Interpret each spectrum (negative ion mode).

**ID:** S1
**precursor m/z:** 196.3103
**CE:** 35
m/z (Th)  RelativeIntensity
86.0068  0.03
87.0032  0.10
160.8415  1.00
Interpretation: Likely inorganic or metal-containing ion. A better scan would help confirm this. Confidence 0.78. RT 688 s.

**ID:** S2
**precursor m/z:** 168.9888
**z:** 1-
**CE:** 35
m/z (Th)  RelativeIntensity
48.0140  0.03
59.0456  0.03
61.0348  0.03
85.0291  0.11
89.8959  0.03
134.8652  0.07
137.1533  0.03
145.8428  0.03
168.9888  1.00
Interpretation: Likely inorganic or metal-containing ion. A better scan would help confirm this. Confidence 0.78. RT 688 s.

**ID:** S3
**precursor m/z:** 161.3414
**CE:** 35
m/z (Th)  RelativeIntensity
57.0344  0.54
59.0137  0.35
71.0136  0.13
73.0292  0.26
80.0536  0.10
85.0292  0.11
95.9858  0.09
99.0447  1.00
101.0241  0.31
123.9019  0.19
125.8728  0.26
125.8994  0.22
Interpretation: Unassigned. RT 688 s.

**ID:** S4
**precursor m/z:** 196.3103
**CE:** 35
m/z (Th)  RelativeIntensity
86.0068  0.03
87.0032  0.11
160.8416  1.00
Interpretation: Likely inorganic or metal-containing ion. A better scan would help confirm this. Confidence 0.78. RT 689 s.

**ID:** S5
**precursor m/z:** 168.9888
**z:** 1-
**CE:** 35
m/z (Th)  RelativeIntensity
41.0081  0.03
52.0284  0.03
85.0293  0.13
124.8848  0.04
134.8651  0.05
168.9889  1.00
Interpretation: Likely inorganic or metal-containing ion. A better scan would help confirm this. Confidence 0.78. RT 689 s.

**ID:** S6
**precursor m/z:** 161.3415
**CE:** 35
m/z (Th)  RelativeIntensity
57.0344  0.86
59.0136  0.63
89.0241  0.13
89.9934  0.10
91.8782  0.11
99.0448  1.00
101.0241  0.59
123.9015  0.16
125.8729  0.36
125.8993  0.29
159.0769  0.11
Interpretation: Unassigned. RT 689 s.

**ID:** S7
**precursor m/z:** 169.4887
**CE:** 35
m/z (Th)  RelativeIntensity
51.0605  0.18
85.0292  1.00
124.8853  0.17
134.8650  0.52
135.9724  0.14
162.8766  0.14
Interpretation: Likely inorganic or metal-containing ion. A better scan would help confirm this. Confidence 0.78. RT 690 s.

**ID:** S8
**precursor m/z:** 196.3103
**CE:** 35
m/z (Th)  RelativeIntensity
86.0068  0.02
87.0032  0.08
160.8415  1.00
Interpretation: Likely inorganic or metal-containing ion. A better scan would help confirm this. Confidence 0.78. RT 690 s.

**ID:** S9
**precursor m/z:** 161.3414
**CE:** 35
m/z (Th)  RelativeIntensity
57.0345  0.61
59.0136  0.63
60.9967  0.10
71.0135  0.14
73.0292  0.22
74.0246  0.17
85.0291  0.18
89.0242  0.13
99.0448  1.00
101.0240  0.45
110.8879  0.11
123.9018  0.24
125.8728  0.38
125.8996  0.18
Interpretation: Unassigned. RT 690 s.

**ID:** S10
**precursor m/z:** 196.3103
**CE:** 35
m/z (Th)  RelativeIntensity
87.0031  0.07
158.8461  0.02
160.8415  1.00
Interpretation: Likely inorganic or metal-containing ion. A better scan would help confirm this. Confidence 0.78. RT 691 s.

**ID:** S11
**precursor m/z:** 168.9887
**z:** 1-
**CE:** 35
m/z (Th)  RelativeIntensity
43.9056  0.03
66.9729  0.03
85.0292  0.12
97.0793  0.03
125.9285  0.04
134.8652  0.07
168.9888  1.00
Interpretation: Likely inorganic or metal-containing ion. A better scan would help confirm this. Confidence 0.78. RT 691 s.

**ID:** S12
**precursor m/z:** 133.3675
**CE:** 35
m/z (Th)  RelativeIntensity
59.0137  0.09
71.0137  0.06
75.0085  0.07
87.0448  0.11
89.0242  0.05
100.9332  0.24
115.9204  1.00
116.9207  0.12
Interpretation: No annotation. RT 691 s.

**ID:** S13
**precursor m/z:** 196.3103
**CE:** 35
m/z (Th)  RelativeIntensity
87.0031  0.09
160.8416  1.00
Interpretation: Likely inorganic or metal-containing ion. A better scan would help confirm this. Confidence 0.78. RT 692 s.

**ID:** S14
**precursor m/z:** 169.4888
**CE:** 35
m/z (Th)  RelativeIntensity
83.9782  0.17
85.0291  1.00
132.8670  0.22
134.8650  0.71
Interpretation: Likely inorganic or metal-containing ion. Confidence 0.80. RT 692 s.

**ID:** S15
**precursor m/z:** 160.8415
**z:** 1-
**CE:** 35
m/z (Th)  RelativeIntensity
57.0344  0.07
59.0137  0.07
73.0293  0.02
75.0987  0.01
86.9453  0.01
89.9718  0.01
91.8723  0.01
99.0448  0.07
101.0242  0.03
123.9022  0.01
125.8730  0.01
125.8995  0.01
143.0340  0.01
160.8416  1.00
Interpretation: Not annotated. RT 692 s.

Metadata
Instrument: Thermo Orbitrap Exploris 480
Run type: pooled QC
Run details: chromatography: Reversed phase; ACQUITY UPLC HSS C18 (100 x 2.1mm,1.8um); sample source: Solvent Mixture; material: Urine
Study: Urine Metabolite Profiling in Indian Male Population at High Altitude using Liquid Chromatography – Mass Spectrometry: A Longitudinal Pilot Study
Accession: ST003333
